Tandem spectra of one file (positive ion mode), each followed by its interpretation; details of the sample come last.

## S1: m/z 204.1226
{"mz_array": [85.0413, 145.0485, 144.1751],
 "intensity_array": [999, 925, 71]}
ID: Tentative composition C9H18NO4+. Much of the strong signal is not assigned to this ion. It comes off at 169 s.

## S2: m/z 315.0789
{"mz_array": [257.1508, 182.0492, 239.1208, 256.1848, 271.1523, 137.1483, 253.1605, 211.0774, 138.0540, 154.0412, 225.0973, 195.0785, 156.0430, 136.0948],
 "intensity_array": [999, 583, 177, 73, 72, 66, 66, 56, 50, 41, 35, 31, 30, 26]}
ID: Ion formula C10H16N2NaO8+; adduct and structure open. This scan alone may not settle the call. Much of the strong signal is not assigned to this ion. It comes off at 170 s.

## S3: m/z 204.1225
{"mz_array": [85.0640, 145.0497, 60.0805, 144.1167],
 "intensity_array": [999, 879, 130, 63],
 "annotation": ["C5H9O+ loss of C4H9NO3", "C6H9O4+ loss of C3H9N", "C3H10N+ loss of C6H8O4", ""]}
ID: Tentative composition C9H18NO4+. This scan alone may not settle the call. Confidence 0.68. It comes off at 170 s.

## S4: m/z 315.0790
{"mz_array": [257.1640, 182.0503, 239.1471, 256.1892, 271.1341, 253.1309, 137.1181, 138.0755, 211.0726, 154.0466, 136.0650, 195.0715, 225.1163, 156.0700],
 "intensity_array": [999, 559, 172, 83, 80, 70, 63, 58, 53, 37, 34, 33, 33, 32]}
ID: Tentative composition C10H16N2NaO8+. This scan alone may not settle the call. Much of the strong signal is not assigned to this ion. It comes off at 171 s.

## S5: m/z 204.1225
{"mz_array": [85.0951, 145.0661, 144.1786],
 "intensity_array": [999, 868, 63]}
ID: Tentative composition C9H18NO4+. This scan alone may not settle the call. Much of the strong signal is not assigned to this ion. It comes off at 171 s.

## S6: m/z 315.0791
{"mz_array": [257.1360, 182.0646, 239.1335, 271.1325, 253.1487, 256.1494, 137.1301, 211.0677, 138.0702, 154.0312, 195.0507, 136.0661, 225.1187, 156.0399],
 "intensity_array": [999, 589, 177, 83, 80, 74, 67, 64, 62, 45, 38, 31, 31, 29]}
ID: Tentative composition C10H16N2NaO8+. This scan alone may not settle the call. Much of the strong signal is not assigned to this ion. It comes off at 172 s.

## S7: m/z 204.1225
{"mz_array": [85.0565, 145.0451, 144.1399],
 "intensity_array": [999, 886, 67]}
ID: Tentative composition C9H18NO4+. This scan alone may not settle the call. Much of the strong signal is not assigned to this ion. It comes off at 172 s.

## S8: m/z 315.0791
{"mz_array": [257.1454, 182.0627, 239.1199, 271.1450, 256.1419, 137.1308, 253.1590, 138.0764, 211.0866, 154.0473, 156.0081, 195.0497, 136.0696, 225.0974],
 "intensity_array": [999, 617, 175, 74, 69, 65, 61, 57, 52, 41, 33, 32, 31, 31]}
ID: Tentative composition C10H16N2NaO8+. This scan alone may not settle the call. Much of the strong signal is not assigned to this ion. It comes off at 173 s.

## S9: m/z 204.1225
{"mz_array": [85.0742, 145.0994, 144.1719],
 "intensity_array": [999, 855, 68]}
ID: Tentative composition C9H18NO4+. This scan alone may not settle the call. It comes off at 173 s.

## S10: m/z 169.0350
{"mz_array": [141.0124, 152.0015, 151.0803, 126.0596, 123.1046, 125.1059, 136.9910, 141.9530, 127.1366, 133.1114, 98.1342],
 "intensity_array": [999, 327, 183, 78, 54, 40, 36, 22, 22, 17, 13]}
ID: Tentative composition C5H5N4O3+. This scan alone may not settle the call. Much of the strong signal is not assigned to this ion. It comes off at 173 s.

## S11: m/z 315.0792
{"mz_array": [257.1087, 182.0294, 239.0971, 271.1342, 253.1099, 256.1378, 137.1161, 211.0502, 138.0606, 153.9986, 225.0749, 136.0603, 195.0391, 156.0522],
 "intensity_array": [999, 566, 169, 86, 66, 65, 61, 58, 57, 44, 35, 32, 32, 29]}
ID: Tentative composition C10H16N2NaO8+. This scan alone may not settle the call. Much of the strong signal is not assigned to this ion. It comes off at 174 s.

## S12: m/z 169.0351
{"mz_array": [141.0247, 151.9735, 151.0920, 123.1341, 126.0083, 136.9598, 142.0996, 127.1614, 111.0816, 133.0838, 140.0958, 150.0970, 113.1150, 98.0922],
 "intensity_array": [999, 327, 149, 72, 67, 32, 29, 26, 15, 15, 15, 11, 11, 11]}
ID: Tentative composition C5H5N4O3+. This scan alone may not settle the call. Much of the strong signal is not assigned to this ion. It comes off at 174 s.

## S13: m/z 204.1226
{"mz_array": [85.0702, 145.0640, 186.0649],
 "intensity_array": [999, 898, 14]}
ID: Tentative composition C9H18NO4+. This scan alone may not settle the call. Much of the strong signal is not assigned to this ion. It comes off at 174 s.

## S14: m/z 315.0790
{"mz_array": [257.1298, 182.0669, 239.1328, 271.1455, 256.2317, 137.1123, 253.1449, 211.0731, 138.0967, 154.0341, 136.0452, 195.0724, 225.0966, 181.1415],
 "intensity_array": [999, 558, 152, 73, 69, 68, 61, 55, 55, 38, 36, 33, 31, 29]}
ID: Tentative composition C10H16N2NaO8+. This scan alone may not settle the call. Much of the strong signal is not assigned to this ion. It comes off at 175 s.

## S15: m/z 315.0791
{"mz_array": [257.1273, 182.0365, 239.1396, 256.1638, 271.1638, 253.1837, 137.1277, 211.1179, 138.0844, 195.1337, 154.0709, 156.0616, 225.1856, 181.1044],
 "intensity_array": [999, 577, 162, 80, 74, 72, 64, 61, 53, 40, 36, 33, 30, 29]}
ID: Tentative composition C10H16N2NaO8+. This scan alone may not settle the call. Much of the strong signal is not assigned to this ion. It comes off at 176 s.

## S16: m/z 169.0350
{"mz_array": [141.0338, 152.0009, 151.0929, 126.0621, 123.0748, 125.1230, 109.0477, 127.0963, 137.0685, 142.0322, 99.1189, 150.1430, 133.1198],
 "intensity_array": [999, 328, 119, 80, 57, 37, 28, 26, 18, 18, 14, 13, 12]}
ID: Tentative composition C5H5N4O3+. This scan alone may not settle the call. Much of the strong signal is not assigned to this ion. It comes off at 176 s.

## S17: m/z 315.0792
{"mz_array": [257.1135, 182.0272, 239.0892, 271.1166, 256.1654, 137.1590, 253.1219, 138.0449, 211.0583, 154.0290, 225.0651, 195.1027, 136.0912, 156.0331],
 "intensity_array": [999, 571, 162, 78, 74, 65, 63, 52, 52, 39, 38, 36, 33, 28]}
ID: Tentative composition C10H16N2NaO8+. This scan alone may not settle the call. Much of the strong signal is not assigned to this ion. It comes off at 177 s.

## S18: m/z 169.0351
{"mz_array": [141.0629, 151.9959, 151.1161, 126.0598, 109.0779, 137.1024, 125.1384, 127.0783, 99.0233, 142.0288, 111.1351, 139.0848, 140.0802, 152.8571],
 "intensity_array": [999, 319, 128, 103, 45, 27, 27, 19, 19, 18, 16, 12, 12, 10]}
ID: Tentative composition C5H5N4O3+. This scan alone may not settle the call. Much of the strong signal is not assigned to this ion. It comes off at 177 s.

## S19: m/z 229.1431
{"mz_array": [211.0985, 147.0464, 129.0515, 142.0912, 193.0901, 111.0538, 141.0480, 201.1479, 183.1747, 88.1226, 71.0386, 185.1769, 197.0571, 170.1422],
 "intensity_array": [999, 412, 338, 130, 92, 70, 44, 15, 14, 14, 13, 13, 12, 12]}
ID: Tentative composition C12H21O4+. This scan alone may not settle the call. Much of the strong signal is not assigned to this ion. It comes off at 177 s.

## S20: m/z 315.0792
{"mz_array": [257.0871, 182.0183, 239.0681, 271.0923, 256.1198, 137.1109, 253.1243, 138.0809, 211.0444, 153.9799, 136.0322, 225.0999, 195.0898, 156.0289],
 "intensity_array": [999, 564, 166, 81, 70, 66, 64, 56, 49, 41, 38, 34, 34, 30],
 "annotation": ["", "", "C10H11N2O5+ loss of H5NaO3", "C9H16N2NaO6+ loss of CO2", "", "", "", "", "C6H11O8+ loss of C4H5N2Na", "", "", "", "", ""]}
ID: [M+Na]+ of C10H16N2O8, probably EDTA, O=C(O)CN(CCN(CC(=O)O)CC(=O)O)CC(=O)O. This scan alone may not settle the call. Confidence 0.83. It comes off at 178 s.
Possible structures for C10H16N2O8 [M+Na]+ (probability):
  EDTA, O=C(O)CN(CCN(CC(=O)O)CC(=O)O)CC(=O)O (0.83)
  none of these (0.17)

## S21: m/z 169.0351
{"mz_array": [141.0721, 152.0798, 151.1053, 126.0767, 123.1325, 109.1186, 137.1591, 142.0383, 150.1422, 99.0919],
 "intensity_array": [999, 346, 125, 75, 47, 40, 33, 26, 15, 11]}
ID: Tentative composition C5H5N4O3+. This scan alone may not settle the call. Much of the strong signal is not assigned to this ion. It comes off at 178 s.

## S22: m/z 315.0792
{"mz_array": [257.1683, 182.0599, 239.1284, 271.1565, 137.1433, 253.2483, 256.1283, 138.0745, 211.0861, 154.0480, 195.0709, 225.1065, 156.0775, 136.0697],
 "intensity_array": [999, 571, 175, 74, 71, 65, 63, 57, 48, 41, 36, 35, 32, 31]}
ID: Tentative composition C10H16N2NaO8+. This scan alone may not settle the call. Much of the strong signal is not assigned to this ion. It comes off at 179 s.

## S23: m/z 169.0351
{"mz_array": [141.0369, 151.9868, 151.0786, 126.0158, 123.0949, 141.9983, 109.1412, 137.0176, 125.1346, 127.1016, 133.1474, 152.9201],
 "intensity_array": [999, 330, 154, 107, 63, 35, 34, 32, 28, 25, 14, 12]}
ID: Tentative composition C5H5N4O3+. This scan alone may not settle the call. It comes off at 179 s.

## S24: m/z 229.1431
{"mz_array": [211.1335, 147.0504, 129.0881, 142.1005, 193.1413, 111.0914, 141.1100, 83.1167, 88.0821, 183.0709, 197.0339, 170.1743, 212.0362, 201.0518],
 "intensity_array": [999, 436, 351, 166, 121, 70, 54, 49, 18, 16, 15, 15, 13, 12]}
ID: Ion formula C12H21O4+; adduct and structure open. This scan alone may not settle the call. Much of the strong signal is not assigned to this ion. It comes off at 179 s.

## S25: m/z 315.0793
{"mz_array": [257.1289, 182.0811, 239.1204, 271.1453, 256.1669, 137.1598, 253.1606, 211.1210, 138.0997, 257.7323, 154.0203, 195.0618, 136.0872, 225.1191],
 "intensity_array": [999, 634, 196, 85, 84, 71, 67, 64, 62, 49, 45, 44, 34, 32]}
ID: Tentative composition C10H16N2NaO8+. This scan alone may not settle the call. Much of the strong signal is not assigned to this ion. It comes off at 180 s.

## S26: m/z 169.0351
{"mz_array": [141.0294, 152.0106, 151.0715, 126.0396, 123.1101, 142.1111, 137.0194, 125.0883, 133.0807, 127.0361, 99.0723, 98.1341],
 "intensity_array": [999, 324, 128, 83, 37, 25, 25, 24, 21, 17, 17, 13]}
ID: Tentative composition C5H5N4O3+. This scan alone may not settle the call. It comes off at 180 s.

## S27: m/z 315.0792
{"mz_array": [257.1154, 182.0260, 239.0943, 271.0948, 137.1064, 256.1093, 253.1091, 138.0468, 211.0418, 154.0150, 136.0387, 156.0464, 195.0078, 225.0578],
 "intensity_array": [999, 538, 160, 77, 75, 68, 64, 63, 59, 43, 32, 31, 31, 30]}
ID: Tentative composition C10H16N2NaO8+. This scan alone may not settle the call. Much of the strong signal is not assigned to this ion. It comes off at 181 s.

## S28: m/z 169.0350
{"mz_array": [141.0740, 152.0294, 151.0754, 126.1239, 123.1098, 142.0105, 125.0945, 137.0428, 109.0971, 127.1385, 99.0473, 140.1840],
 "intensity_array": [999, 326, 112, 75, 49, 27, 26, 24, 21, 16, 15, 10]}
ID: Tentative composition C5H5N4O3+. This scan alone may not settle the call. Much of the strong signal is not assigned to this ion. It comes off at 181 s.

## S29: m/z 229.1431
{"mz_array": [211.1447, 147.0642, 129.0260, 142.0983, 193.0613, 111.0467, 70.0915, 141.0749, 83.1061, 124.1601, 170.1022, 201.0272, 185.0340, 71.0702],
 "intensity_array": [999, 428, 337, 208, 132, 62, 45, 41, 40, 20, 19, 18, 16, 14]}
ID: Tentative composition C12H21O4+. This scan alone may not settle the call. Much of the strong signal is not assigned to this ion. It comes off at 181 s.

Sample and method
Mass spectrometer: LTQ Orbitrap Velos (Thermo Scientific)
Run type: pooled QC
Dataset: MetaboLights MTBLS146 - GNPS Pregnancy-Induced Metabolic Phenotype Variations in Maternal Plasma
